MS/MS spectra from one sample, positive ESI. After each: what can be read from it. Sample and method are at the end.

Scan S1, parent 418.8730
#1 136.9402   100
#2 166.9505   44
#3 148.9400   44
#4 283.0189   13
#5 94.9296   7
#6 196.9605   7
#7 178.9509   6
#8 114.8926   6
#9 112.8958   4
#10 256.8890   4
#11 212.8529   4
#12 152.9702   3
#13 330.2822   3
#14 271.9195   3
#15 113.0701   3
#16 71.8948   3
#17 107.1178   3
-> Reads as inorganic or metal-containing ion. Confidence 0.65. RT 0.2 min.

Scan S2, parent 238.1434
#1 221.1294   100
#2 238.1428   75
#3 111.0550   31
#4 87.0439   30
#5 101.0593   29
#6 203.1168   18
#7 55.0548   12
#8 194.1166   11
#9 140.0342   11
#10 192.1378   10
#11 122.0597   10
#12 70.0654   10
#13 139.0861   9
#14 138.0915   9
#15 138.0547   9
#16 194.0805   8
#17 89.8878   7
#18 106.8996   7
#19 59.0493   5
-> Ion formula C13H20NO3+; adduct and structure open. This scan alone may not settle the call. RT 0.5 min.

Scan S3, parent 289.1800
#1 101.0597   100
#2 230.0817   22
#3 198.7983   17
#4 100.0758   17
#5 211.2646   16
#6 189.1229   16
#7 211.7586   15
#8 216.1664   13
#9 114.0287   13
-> Small ions: 101.0597 C5H9O2+, 100.0758 C5H10NO+. Formula: undetermined. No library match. RT 0.7 min.

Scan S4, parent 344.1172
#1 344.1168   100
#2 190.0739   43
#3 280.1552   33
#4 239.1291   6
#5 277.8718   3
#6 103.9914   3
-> Formula: undetermined. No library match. RT 0.7 min.

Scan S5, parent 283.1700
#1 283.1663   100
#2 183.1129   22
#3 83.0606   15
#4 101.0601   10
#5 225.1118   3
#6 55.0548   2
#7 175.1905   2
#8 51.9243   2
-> Small ions: 101.0601 C5H9O2+, 83.0606 C4H7N2+, 55.0548 C4H7+. Formula: undetermined. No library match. RT 1.0 min.

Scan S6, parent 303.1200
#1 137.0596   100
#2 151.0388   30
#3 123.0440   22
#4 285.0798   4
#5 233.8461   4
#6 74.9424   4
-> Small ions: 123.0440 C7H7O2+. Ranked ion formulas (unconfirmed): C10H24O8P+ (78% of fragment height). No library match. RT 2.0 min.

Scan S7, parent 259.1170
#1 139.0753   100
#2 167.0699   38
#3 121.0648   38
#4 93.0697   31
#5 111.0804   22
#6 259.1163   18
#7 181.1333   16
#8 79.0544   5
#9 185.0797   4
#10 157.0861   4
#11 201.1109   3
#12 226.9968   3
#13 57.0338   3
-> C12H19O6+; most likely C12H18O6 as [M+H]+. No structure assigned. Confidence 0.71. RT 2.0 min.
Annotated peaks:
  259.1163 = C12H19O6+ precursor
  167.0699 = C9H11O3+ (loss of C3H8O3)
  139.0753 = C8H11O2+ (loss of C4H8O4)
  121.0648 = C8H9O+ (loss of C4H10O5)
  111.0804 = C7H11O+ (loss of C5H8O5)
  93.0697 = C7H9+ (loss of C5H10O6)
  79.0544 = C6H7+ (loss of C6H12O6)

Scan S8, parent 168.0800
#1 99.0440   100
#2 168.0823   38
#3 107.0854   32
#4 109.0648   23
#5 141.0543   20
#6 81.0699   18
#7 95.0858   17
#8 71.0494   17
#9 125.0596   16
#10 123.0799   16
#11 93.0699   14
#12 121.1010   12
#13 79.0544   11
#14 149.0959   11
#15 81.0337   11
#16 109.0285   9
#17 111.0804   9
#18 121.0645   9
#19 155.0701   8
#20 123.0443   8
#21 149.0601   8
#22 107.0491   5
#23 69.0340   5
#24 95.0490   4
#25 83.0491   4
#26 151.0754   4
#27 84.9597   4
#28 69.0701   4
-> Small ions: 123.0443 C7H7O2+, 111.0804 C7H11O+, 109.0648 C7H9O+, 109.0285 C6H5O2+, 95.0858 C7H11+, 93.0699 C7H9+, 79.0544 C6H7+. Formula: undetermined. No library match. RT 2.3 min.

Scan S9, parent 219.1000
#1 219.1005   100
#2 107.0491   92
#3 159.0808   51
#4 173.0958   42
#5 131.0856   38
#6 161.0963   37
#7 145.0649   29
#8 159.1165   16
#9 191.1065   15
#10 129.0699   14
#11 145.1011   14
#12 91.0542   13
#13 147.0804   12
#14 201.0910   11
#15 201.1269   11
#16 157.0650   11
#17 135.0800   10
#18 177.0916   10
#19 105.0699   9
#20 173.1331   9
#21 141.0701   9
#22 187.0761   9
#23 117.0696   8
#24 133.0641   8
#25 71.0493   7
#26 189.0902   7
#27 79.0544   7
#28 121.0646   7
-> Mass differences fit CO to 191.1065, CH2O2 to 173.0958, C2H2O3 to 145.1011. Small ions: 159.1165 C12H15+, 145.1011 C11H13+, 141.0701 C11H9+, 131.0856 C10H11+, 129.0699 C10H9+, 121.0646 C8H9O+, 117.0696 C9H9+, 107.0491 C7H7O+, 105.0699 C8H9+, 91.0542 C7H7+, 79.0544 C6H7+, 71.0493 C4H7O+. Formula: undetermined. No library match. RT 2.3 min.

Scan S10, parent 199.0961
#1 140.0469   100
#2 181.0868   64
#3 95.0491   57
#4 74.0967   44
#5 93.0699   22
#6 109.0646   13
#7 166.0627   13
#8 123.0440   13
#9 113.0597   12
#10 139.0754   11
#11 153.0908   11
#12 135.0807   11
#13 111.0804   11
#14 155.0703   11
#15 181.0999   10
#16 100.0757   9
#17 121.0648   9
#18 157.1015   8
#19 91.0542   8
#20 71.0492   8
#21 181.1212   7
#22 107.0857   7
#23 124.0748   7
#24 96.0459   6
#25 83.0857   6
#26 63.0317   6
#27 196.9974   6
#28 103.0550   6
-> C10H15O4+; most likely C10H14O4 as [M+H]+. No structure assigned. Confidence 0.81. RT 2.5 min.
Annotated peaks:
  181.0868 = C10H13O3+ (loss of H2O)
  166.0627 = C9H10O3+•
  155.0703 = C8H11O3+ (loss of C2H4O)
  153.0908 = C9H13O2+ (loss of CH2O2)
  140.0469 = C7H8O3+•
  139.0754 = C8H11O2+ (loss of C2H4O2)
  135.0807 = C9H11O+ (loss of CH2O2 + H2O)
  123.0440 = C7H7O2+ (loss of C3H8O2)
  121.0648 = C8H9O+ (loss of C2H6O3)
  113.0597 = C6H9O2+ (loss of C4H6O2)
  111.0804 = C7H11O+ (loss of C3H4O3)
  109.0646 = C7H9O+ (loss of C3H6O3)
  107.0857 = C8H11+ (loss of C2H4O4)
  103.0550 = C8H7+ (loss of C2H8O4)
  95.0491 = C6H7O+ (loss of C4H8O3)
  93.0699 = C7H9+ (loss of C3H6O4)
  91.0542 = C7H7+ (loss of C3H8O4)
  83.0857 = C6H11+ (loss of C4H4O4)
  71.0492 = C4H7O+ (loss of C6H8O3)

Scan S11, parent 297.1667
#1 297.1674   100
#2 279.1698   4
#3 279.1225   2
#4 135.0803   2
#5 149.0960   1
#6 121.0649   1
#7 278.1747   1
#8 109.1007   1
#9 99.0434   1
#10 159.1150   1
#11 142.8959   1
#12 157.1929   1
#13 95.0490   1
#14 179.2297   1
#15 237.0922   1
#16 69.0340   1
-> Small ions: 109.1007 C8H13+, 95.0490 C6H7O+, 69.0340 C4H5O+. Formula: undetermined. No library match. RT 2.5 min.

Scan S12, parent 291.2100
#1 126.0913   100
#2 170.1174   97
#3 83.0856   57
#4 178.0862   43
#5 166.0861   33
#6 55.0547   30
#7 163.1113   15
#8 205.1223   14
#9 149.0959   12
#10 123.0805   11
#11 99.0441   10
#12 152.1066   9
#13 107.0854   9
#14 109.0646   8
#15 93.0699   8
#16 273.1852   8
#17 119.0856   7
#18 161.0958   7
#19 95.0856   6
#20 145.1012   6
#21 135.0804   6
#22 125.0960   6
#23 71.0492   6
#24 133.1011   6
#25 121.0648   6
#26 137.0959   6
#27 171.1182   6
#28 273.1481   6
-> Small ions: 145.1012 C11H13+, 133.1011 C10H13+, 119.0856 C9H11+, 107.0854 C8H11+, 95.0856 C7H11+, 93.0699 C7H9+, 83.0856 C6H11+, 71.0492 C4H7O+, 55.0547 C4H7+. Formula: undetermined. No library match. RT 3.3 min.

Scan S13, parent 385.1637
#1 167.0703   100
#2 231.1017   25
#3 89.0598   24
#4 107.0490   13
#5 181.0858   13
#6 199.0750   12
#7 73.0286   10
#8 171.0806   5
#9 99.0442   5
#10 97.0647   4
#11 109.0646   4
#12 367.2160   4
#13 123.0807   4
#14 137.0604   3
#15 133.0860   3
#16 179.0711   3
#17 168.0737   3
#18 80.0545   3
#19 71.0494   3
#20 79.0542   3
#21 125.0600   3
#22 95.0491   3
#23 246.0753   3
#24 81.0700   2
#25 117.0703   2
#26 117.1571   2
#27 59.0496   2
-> C22H25O6+; most likely C22H24O6 as [M+H]+. No structure assigned. Confidence 0.72. RT 3.3 min.
Annotated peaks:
  231.1017 = C14H15O3+ (loss of C8H10O3)
  199.0750 = C13H11O2+ (loss of C9H14O4)
  181.0858 = C10H13O3+
  171.0806 = C12H11O+
  167.0703 = C9H11O3+
  109.0646 = C7H9O+
  107.0490 = C7H7O+
  99.0442 = C5H7O2+
  97.0647 = C6H9O+
  73.0286 = C3H5O2+

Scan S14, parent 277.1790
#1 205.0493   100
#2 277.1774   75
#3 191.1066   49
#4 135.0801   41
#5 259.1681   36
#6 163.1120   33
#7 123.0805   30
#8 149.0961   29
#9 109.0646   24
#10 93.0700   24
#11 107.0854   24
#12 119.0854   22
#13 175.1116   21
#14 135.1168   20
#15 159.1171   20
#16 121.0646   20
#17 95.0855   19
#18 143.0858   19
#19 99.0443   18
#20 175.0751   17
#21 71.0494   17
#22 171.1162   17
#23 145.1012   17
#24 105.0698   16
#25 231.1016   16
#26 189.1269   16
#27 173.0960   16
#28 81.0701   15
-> Ion formula C17H25O3+; adduct and structure open. Confidence 0.90. RT 3.3 min.
Annotated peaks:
  277.1774 = C17H25O3+ precursor
  191.1066 = C12H15O2+ (loss of C5H10O)
  189.1269 = C13H17O+ (loss of C4H8O2)
  175.1116 = C12H15O+ (loss of C5H10O2)
  175.0751 = C11H11O2+ (loss of C6H14O)
  173.0960 = C12H13O+ (loss of C5H12O2)
  171.1162 = C13H15+ (loss of C4H10O3)
  163.1120 = C11H15O+ (loss of C6H10O2)
  159.1171 = C12H15+ (loss of C5H10O3)
  149.0961 = C10H13O+ (loss of C7H12O2)
  145.1012 = C11H13+ (loss of C6H12O3)
  143.0858 = C11H11+ (loss of C6H14O3)
  135.1168 = C10H15+ (loss of C7H10O3)
  135.0801 = C9H11O+ (loss of C8H14O2)
  123.0805 = C8H11O+ (loss of C9H14O2)
  121.0646 = C8H9O+ (loss of C9H16O2)
  119.0854 = C9H11+ (loss of C8H14O3)
  109.0646 = C7H9O+ (loss of C10H16O2)
  107.0854 = C8H11+ (loss of C9H14O3)
  105.0698 = C8H9+ (loss of C9H16O3)
  99.0443 = C5H7O2+ (loss of C12H18O)
  95.0855 = C7H11+ (loss of C10H14O3)
  93.0700 = C7H9+ (loss of C10H16O3)
  81.0701 = C6H9+ (loss of C11H16O3)
  71.0494 = C4H7O+

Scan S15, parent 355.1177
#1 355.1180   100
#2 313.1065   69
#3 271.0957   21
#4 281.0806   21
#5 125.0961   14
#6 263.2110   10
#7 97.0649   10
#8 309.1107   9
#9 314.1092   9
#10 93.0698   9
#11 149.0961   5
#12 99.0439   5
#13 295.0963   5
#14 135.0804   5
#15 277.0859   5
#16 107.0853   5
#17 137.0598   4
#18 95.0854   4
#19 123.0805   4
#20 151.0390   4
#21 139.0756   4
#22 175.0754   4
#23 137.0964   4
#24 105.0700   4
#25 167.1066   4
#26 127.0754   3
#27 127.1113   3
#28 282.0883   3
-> C20H19O6+; most likely C20H18O6 as [M+H]+. No structure assigned. Confidence 0.76. RT 3.6 min.
Annotated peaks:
  355.1180 = C20H19O6+ precursor
  313.1065 = C18H17O5+ (loss of C2H2O)
  295.0963 = C18H15O4+ (loss of C2H4O2)
  281.0806 = C17H13O4+ (loss of C3H6O2)
  277.0859 = C18H13O3+ (loss of C2H6O3)
  271.0957 = C16H15O4+ (loss of C4H4O2)
  175.0754 = C11H11O2+ (loss of C9H8O4)
  151.0390 = C8H7O3+
  149.0961 = C10H13O+
  139.0756 = C8H11O2+
  137.0964 = C9H13O+
  137.0598 = C8H9O2+
  135.0804 = C9H11O+
  127.0754 = C7H11O2+
  125.0961 = C8H13O+
  123.0805 = C8H11O+
  107.0853 = C8H11+
  105.0700 = C8H9+
  99.0439 = C5H7O2+
  97.0649 = C6H9O+
  95.0854 = C7H11+
  93.0698 = C7H9+

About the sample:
Source: Homo sapiens
Instrument: Q Exactive
Preparation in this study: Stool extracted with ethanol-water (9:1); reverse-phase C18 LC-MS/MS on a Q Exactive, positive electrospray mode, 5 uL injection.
Time: visit 2
Material: stool
Treatment: sleep restriction/sleep loss
Method: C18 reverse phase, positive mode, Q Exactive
Extract: ethanol-water (9:1)
Project: ONR Primary - Stool
